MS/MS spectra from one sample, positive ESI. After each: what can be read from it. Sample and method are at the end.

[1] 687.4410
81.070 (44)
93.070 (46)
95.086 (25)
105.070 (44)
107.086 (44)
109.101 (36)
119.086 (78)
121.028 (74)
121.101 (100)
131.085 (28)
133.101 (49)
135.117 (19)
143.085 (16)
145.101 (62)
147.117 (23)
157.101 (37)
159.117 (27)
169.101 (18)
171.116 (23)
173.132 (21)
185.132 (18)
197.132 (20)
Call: Small ions: 173.132 C13H17+, 169.101 C13H13+, 159.117 C12H15+, 157.101 C12H13+, 147.117 C11H15+, 145.101 C11H13+, 135.117 C10H15+, 133.101 C10H13+, 131.085 C10H11+, 119.086 C9H11+, 109.101 C8H13+, 107.086 C8H11+, 105.070 C8H9+, 95.086 C7H11+, 93.070 C7H9+, 81.070 C6H9+. It comes off at 553 s.

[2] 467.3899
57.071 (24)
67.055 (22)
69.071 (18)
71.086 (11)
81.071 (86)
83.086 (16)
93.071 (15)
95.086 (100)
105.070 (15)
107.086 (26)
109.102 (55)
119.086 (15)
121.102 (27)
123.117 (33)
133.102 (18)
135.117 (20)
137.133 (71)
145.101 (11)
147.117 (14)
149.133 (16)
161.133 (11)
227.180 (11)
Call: Small ions: 161.133 C12H17+, 149.133 C11H17+, 147.117 C11H15+, 145.101 C11H13+, 137.133 C10H17+, 135.117 C10H15+, 133.102 C10H13+, 123.117 C9H15+, 119.086 C9H11+, 109.102 C8H13+, 107.086 C8H11+, 105.070 C8H9+, 95.086 C7H11+. It comes off at 488 s.

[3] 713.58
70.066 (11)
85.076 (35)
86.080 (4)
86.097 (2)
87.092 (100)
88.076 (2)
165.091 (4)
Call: Small ions: 87.092 C4H11N2+, 85.076 C4H9N2+, 70.066 C4H8N+. It comes off at 563 s.

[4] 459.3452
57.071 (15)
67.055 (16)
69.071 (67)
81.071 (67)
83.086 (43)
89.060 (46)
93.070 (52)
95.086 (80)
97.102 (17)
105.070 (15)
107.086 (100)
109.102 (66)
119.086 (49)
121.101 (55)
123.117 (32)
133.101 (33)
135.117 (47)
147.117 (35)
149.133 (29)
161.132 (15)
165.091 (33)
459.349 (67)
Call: Small ions: 161.132 C12H17+, 149.133 C11H17+, 147.117 C11H15+, 135.117 C10H15+, 133.101 C10H13+, 123.117 C9H15+, 119.086 C9H11+, 109.102 C8H13+, 107.086 C8H11+, 105.070 C8H9+, 97.102 C7H13+, 95.086 C7H11+, 93.070 C7H9+, 89.060 C4H9O2+, 83.086 C6H11+, 81.071 C6H9+. Possible markers: 89.060 (polyethylene glycol unit). It comes off at 472 s.

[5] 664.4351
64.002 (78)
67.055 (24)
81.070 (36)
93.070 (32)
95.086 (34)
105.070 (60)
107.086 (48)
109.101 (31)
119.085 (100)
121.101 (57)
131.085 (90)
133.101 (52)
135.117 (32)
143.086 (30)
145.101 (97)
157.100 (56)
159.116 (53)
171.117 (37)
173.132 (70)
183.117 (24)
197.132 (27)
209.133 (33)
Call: Small ions: 171.117 C13H15+, 143.086 C11H11+, 135.117 C10H15+, 133.101 C10H13+, 131.085 C10H11+, 119.085 C9H11+, 109.101 C8H13+, 107.086 C8H11+, 105.070 C8H9+, 95.086 C7H11+, 93.070 C7H9+, 81.070 C6H9+, 67.055 C5H7+. It comes off at 573 s.

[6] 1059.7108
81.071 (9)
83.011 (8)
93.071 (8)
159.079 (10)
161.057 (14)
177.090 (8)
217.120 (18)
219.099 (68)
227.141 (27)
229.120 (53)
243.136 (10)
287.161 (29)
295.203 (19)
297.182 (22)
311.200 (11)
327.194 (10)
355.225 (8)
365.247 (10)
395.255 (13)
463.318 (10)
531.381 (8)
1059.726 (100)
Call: Small ions: 93.071 C7H9+. It comes off at 498 s.

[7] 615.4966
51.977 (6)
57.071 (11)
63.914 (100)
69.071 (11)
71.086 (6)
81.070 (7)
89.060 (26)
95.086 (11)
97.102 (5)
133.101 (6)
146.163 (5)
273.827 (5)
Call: Small ions: 133.101 C10H13+, 95.086 C7H11+, 89.060 C4H9O2+, 81.070 C6H9+, 71.086 C5H11+, 69.071 C5H9+, 57.071 C4H9+. Possible markers: 89.060 (polyethylene glycol unit). It comes off at 634 s.

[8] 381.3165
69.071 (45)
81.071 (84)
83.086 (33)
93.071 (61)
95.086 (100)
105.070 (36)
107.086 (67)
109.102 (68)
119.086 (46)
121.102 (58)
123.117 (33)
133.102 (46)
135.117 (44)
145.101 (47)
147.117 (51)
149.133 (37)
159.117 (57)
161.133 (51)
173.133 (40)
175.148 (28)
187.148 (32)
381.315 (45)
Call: Small ions: 173.133 C13H17+, 161.133 C12H17+, 159.117 C12H15+, 149.133 C11H17+, 147.117 C11H15+, 145.101 C11H13+, 135.117 C10H15+, 133.102 C10H13+, 123.117 C9H15+, 119.086 C9H11+, 109.102 C8H13+, 107.086 C8H11+, 105.070 C8H9+, 95.086 C7H11+, 93.071 C7H9+, 83.086 C6H11+. It comes off at 477 s.

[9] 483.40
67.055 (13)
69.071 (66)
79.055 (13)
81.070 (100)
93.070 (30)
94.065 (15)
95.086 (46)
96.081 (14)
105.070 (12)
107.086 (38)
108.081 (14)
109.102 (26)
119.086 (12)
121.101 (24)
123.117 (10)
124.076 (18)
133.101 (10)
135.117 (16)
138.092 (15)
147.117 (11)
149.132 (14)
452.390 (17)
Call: Small ions: 149.132 C11H17+, 147.117 C11H15+, 138.092 C8H12NO+, 135.117 C10H15+, 124.076 C7H10NO+, 123.117 C9H15+, 119.086 C9H11+, 109.102 C8H13+, 108.081 C7H10N+, 107.086 C8H11+, 105.070 C8H9+, 96.081 C6H10N+, 95.086 C7H11+, 94.065 C6H8N+, 93.070 C7H9+, 81.070 C6H9+, 79.055 C6H7+, 69.071 C5H9+, 67.055 C5H7+. It comes off at 631 s.

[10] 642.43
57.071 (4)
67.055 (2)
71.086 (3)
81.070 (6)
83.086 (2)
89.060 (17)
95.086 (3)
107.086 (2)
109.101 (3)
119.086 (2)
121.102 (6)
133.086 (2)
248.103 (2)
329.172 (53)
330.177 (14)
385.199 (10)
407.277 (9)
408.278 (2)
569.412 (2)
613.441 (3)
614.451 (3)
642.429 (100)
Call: Small ions: 109.101 C8H13+, 95.086 C7H11+, 89.060 C4H9O2+, 81.070 C6H9+, 71.086 C5H11+, 57.071 C4H9+. Possible markers: 89.060 (polyethylene glycol unit). It comes off at 510 s.

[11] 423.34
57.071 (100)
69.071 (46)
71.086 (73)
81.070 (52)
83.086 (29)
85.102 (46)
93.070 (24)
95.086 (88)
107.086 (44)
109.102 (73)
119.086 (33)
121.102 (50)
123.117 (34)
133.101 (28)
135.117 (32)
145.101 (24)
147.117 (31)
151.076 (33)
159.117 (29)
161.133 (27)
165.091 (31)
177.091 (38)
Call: Small ions: 161.133 C12H17+, 159.117 C12H15+, 147.117 C11H15+, 145.101 C11H13+, 135.117 C10H15+, 133.101 C10H13+, 123.117 C9H15+, 119.086 C9H11+, 109.102 C8H13+, 107.086 C8H11+, 95.086 C7H11+, 93.070 C7H9+, 85.102 C6H13+, 83.086 C6H11+, 81.070 C6H9+. It comes off at 471 s.

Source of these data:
Organism: Euphorbiaceae
Mass spectrometer: Q-Exactive Plus
Preparation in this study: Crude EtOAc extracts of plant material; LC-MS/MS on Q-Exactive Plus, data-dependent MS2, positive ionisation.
Method: Q-Exactive Plus, ddMS2, positive mode
Setting: New Caledonia
Material: plant crude extract
Extract: ethyl acetate
Study: New Caledonian Euphorbiaceae part2
